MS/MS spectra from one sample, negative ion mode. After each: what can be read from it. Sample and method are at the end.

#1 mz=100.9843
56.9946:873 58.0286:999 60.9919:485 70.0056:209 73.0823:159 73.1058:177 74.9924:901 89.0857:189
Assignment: Mass differences fit CO2 to 56.9946. No formula scored well. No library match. RT 19.2 min. Collision energy 35.

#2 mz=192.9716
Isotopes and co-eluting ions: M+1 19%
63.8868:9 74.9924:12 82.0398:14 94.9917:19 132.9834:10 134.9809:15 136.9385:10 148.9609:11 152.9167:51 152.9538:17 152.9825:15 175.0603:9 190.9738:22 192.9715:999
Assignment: Likely inorganic or metal-containing ion. Confidence 0.80. RT 19.2 min. Collision energy 35.

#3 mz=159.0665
65.0133:641[C3HN2-] 66.0085:52 74.9925:844 76.9901:142 77.0133:45[C4HN2-] 78.9176:999 78.9578:108 89.0133:121 90.0085:75[C4N3-] 90.9702:120 91.0289:146[C5H3N2-] 93.0527:222 105.0445:59[C6H5N2-] 106.0398:900[C5H4N3-] 116.0244:72 118.0398:300[C6H4N3-] 118.9410:97 119.0476:170[C6H5N3-•] 131.0350:54 132.0192:72 132.0556:664[C7H6N3-] 132.9832:45 133.0397:65 133.0511:73[C6H5N4-] 135.9816:57 140.9648:51 144.0434:67 159.0667:734[C8H7N4- precursor]
Assignment: Best ion formula, uncertain: C8H7N4-. The call may need more than this one scan. Confidence 0.80. RT 19.3 min. Collision energy 35.

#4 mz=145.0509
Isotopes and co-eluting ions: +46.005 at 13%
64.0181:46[C4H2N-] 65.0133:111[C3HN2-] 77.0132:119[C4HN2-] 104.0241:52 109.8643:36 118.0399:999[C6H4N3-] 145.0509:497[C7H5N4- precursor]
Assignment: Ion C7H5N4-, likely [M-H]- of C7H6N4; structure open. Confidence 0.81. RT 19.4 min. Collision energy 35.

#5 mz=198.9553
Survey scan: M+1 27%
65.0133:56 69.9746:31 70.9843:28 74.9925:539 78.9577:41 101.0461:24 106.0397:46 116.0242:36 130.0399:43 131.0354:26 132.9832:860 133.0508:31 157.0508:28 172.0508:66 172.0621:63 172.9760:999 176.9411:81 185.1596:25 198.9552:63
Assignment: Likely inorganic or metal-containing ion. Confidence 0.80. RT 19.2 min. Collision energy 35.

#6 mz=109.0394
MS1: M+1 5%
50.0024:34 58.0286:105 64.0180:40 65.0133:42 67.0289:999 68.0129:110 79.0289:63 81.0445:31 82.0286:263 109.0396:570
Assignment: Mass differences fit HCN to 82.0286, C2H2O to 67.0289. Low-mass fragments fit 82.0286 C4H4NO-, 79.0289 C4H3N2-, 68.0129 C3H2NO-, 67.0289 C3H3N2-. No formula scored well. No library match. RT 19.5 min. Collision energy 35.

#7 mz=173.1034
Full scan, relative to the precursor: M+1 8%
65.0133:17 74.9926:111 90.9701:47 91.0289:14 114.0548:18 119.0238:12 131.0815:999[C5H11N2O2-] 132.0556:26 132.9832:220 133.9840:21 146.0350:21 154.9468:22 154.9588:47 156.0770:37 173.1035:72[C6H13N4O2- precursor]
Assignment: Ion C6H13N4O2-, likely [M-H]- of C6H14N4O2; structure open. A better scan would help confirm this. Confidence 0.77. RT 19.4 min. Collision energy 35.
Chance of each structure for C6H14N4O2 [M-H]-: Arginine, NC(N)=NCCCC(N)C(=O)O (0.16); something else (0.84)

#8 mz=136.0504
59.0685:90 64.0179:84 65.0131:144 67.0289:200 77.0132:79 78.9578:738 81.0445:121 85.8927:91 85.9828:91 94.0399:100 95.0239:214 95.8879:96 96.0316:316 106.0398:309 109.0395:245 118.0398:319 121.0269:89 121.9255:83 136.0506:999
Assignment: Mass differences fit H2O to 118.0398, HCN to 109.0395, CH2O to 106.0398, C2H2O to 94.0399. Low-mass fragments fit 109.0395 C5H5N2O-, 95.0239 C4H3N2O-, 81.0445 C4H5N2-, 67.0289 C3H3N2-, 64.0179 C4H2N-. No formula scored well. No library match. RT 19.3 min. Collision energy 35.

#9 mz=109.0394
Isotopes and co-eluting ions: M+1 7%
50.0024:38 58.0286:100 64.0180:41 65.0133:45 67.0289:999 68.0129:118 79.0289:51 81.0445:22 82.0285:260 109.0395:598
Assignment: Mass differences fit HCN to 82.0285, C2H2O to 67.0289. Low-mass fragments fit 82.0285 C4H4NO-, 79.0289 C4H3N2-, 68.0129 C3H2NO-, 67.0289 C3H3N2-. No formula scored well. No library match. RT 19.3 min. Collision energy 35.

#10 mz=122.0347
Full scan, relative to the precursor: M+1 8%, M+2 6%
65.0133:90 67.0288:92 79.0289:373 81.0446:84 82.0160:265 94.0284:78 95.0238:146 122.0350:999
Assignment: Mass differences fit HCN to 95.0238, HNCO to 79.0289. Low-mass fragments fit 95.0238 C4H3N2O-, 79.0289 C4H3N2-, 67.0288 C3H3N2-. No formula scored well. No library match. RT 19.4 min. Collision energy 35.

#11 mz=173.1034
65.0133:21 74.9926:174 90.9701:77 91.0288:18 105.0446:12 114.0550:11 119.0240:21 131.0815:999[C5H11N2O2-] 132.0556:37 132.9833:337 133.9840:36 146.0350:27 146.0713:11 154.9467:31 154.9588:67 156.0770:36 173.1036:76[C6H13N4O2- precursor]
Assignment: Ion C6H13N4O2-, likely [M-H]- of C6H14N4O2; structure open. A better scan would help confirm this. Confidence 0.76. The spectrum may be mixed. RT 19.2 min. Collision energy 35.
Chance of each structure for C6H14N4O2 [M-H]-: Arginine, NC(N)=NCCCC(N)C(=O)O (0.16); something else (0.84)

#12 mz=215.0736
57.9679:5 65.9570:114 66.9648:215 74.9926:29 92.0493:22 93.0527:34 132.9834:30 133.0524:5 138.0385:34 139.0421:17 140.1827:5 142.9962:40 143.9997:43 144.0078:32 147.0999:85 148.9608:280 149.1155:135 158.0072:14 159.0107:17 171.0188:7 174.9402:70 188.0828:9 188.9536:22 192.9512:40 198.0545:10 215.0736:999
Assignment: No formula scored well. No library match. RT 19.2 min. Collision energy 35.

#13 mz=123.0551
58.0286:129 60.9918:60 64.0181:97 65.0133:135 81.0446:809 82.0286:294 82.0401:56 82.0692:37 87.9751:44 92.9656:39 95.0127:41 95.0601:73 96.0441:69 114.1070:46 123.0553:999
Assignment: Mass differences fit C2H2O to 81.0446. Low-mass fragments fit 95.0601 C5H7N2-, 82.0286 C4H4NO-, 81.0446 C4H5N2-, 64.0181 C4H2N-. No formula scored well. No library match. RT 19.2 min. Collision energy 35.

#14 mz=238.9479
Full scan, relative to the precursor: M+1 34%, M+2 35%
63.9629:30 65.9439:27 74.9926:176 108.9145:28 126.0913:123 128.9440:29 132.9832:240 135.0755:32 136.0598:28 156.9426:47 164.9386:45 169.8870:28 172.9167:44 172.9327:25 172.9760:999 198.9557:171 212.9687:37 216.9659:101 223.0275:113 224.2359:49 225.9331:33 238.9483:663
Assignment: Likely inorganic or metal-containing ion. Confidence 0.80. RT 19.3 min. Collision energy 35.

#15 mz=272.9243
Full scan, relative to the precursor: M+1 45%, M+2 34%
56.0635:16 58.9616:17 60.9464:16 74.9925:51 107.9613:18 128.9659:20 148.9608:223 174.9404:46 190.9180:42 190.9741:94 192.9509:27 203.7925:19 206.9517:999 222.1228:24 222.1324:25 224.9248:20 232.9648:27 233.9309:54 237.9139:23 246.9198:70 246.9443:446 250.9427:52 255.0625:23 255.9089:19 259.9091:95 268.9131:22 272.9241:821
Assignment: Likely inorganic or metal-containing ion. Confidence 0.80. RT 19.3 min. Collision energy 35.

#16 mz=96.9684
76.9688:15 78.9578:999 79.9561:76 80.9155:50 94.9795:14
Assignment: Likely inorganic or metal-containing ion. A better scan would help confirm this. Confidence 0.78. The spectrum may be mixed. RT 19.5 min. Collision energy 35.

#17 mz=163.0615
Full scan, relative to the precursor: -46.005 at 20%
56.9946:45 65.0134:142[C3HN2-] 65.9973:65[C3NO-] 66.0086:49 67.0289:30 81.0447:63[C4H5N2-] 82.0399:446[C3H4N3-] 83.0238:39 92.0242:34 94.0401:22 95.0239:27 95.0603:73[C5H7N2-] 97.0395:42[C4H5N2O-] 106.0398:41[C5H4N3-] 108.0552:22 109.0396:49[C5H5N2O-] 118.0400:34 119.0243:24 120.0433:63 120.0555:157[C6H6N3-] 121.0398:207[C6H5N2O-] 121.0509:999[C5H5N4-] 122.0349:52[C5H4N3O-] 122.9663:23 133.0512:32 136.0507:303[C6H6N3O-] 146.0351:57[C7H4N3O-] 163.0617:348[C7H7N4O- precursor]
Assignment: Best ion formula, uncertain: C7H7N4O-. The call may need more than this one scan. Confidence 0.77. RT 19.3 min. Collision energy 35.

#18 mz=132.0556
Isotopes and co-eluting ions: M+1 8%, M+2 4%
50.0023:30 58.0285:42 64.0180:70[C4H2N-] 65.0133:146[C3HN2-] 67.0289:605[C3H3N2-] 74.9926:173 77.0133:25 81.0445:136 89.0133:22 90.0164:24 90.0337:31 91.0289:999[C5H3N2-] 93.0000:43 103.0518:20 105.0192:29 105.0446:335[C6H5N2-] 132.0556:905[C7H6N3- precursor]
Assignment: Best ion formula, uncertain: C7H6N3-. The call may need more than this one scan. Confidence 0.60. RT 19.3 min. Collision energy 35.

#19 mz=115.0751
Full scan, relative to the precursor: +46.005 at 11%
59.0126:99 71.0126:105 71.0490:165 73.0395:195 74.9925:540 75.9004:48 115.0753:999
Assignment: Mass differences fit C4H8 to 59.0126. Low-mass fragments fit 73.0395 C2H5N2O-, 71.0126 C3H3O2-, 59.0126 C2H3O2-. No formula scored well. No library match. RT 19.2 min. Collision energy 35.

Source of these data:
Instrument: Q Exactive
Time: 96 hours
Latitude and longitude as deposited: 48.15 N, 123.01 W
Material: marine particulate matter on filter
Setting: Puget Sound seawater, 8 m depth, summer
Method: HILIC negative mode DDA
Dose: 90 nM
Treatment: 13C7,15N-labelled homarine
Study: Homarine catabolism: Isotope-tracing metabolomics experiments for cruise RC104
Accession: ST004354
